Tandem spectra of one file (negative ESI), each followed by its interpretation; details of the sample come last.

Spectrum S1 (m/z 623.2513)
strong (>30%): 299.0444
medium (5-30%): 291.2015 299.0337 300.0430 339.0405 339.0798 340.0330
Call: Ranked ion formulas (unconfirmed): C26H45N2O11P2- 0.13. tR 404 s.

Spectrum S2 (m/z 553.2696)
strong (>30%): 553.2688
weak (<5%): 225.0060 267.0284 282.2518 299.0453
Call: Tentative composition C25H45O11S-. The call may need more than this one scan. tR 406 s.

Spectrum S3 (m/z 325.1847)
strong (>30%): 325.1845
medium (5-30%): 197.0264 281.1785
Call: Composition C18H29O3S-; not identified further. This scan alone may not settle the call. tR 410 s.

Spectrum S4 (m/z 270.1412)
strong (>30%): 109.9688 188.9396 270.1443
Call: Likely multiply charged ion. Another ion of the same compound would help confirm this. Confidence 0.90. tR 413 s.

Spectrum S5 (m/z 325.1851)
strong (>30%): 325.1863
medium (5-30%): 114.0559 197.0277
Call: Likely formula C18H30O3S ([M-H]-, ion C18H29O3S-). This scan alone may not settle the call. Confidence 0.92. tR 414 s.
Peak formulas, by exact mass: m/z 325.1863 C18H29O3S- precursor; m/z 197.0277 C9H9O3S-

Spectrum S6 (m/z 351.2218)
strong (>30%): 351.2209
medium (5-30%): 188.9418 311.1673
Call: Composition C17H35O5S-; not identified further. This scan alone may not settle the call. tR 415 s.

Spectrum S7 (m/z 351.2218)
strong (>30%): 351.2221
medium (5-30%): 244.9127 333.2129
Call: Composition C17H35O5S-; not identified further. This scan alone may not settle the call. tR 418 s.

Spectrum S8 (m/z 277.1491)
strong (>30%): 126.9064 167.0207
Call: Likely multiply charged ion. Another ion of the same compound would help confirm this. Confidence 0.90. tR 420 s.

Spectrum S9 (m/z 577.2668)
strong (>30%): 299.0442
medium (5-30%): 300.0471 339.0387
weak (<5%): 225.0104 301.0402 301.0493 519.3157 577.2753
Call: Tentatively the lipid SQMG 16:0 (C25H48O11S, [M+Na-2H]-). Another ion of the same compound would help confirm this. Confidence 0.67. tR 421 s.
Peak formulas, by exact mass: m/z 339.0387 C11H15O10S-; m/z 299.0442 C9H15O9S-

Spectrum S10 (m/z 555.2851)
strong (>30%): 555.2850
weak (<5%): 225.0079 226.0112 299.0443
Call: Tentatively the lipid SQMG 16:0 (C25H48O11S, [M-H]-). Confidence 0.56. tR 423 s.
Peak formulas, by exact mass: m/z 555.2850 C25H47O11S- precursor; m/z 299.0443 C9H15O9S-; m/z 225.0079 C6H9O7S-

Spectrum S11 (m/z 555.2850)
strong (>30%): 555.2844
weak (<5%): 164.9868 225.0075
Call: Probably SQMG 16:0, C25H48O11S, as [M-H]-. Confidence 0.72. tR 424 s.
Peak formulas, by exact mass: m/z 555.2844 C25H47O11S- precursor; m/z 225.0075 C6H9O7S-; m/z 164.9868 C4H5O5S-

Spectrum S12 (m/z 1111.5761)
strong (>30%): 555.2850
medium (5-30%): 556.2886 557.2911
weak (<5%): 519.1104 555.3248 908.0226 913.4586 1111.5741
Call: Composition C50H95O22S2-; not identified further. Another ion of the same compound would help confirm this. Much of the strong signal is not assigned to this ion. tR 425 s.

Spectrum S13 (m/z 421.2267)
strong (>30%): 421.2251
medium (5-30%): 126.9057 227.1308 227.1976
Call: Tentative composition C20H37O7S-. This scan alone may not settle the call. tR 433 s.

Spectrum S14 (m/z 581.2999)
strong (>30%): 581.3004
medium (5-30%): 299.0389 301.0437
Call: Tentatively the lipid SQMG 18:1 (C27H50O11S, [M-H]-). This scan alone may not settle the call. Confidence 0.67. tR 433 s.
Peak formulas, by exact mass: m/z 581.3004 C27H49O11S- precursor; m/z 299.0389 C16H11O4S-

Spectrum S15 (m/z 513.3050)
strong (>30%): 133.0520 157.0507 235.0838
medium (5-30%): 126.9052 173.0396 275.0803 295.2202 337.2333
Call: Tentative composition C25H46NaO9-. Another ion of the same compound would help confirm this. tR 487 s.

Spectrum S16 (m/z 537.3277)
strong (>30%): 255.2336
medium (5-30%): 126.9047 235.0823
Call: Tentative composition C26H49O11-. Another ion of the same compound would help confirm this. Confidence 0.89. tR 487 s.
Peak formulas, by exact mass: m/z 255.2336 C16H31O2-; m/z 235.0823 C9H15O7-

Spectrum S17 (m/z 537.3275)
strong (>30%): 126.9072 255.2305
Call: Tentative composition C26H49O11-. Another ion of the same compound would help confirm this. tR 488 s.

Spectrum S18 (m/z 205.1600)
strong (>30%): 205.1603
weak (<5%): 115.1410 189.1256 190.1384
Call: Composition C14H21O-; not identified further. This scan alone may not settle the call. tR 496 s.

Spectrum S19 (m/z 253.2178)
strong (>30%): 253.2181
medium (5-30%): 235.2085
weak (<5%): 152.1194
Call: Composition C16H29O2-; not identified further. This scan alone may not settle the call. tR 498 s.

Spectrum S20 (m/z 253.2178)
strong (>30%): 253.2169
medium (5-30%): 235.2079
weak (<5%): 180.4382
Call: Composition C16H29O2-; not identified further. This scan alone may not settle the call. tR 500 s.

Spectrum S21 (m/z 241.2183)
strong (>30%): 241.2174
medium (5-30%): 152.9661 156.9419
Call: Composition C15H29O2-; not identified further. This scan alone may not settle the call. tR 501 s.

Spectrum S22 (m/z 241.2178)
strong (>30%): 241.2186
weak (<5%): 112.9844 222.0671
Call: Tentative composition C15H29O2-. tR 507 s.

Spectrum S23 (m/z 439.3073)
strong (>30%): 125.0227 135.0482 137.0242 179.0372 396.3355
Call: Composition C25H43O6-; not identified further. This scan alone may not settle the call. Much of the strong signal is not assigned to this ion. tR 508 s.

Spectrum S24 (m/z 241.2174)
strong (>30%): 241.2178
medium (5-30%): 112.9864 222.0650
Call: Tentative composition C15H29O2-. tR 509 s.

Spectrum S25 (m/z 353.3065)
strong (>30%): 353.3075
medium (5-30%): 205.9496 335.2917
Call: Composition C22H41O3-; not identified further. This scan alone may not settle the call. tR 513 s.

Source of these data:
Species: Asparagopsis taxiformis
MS platform: Bruker timsTOF
Sampling year: 2022
Material: gametophyte thalli
Time: Fall
Sample: site: Shikmona; month: 10; chromatography: Reversed phase; Phenomenex Kinetex C18 (50 x 2.1mm,1.7um)
Title: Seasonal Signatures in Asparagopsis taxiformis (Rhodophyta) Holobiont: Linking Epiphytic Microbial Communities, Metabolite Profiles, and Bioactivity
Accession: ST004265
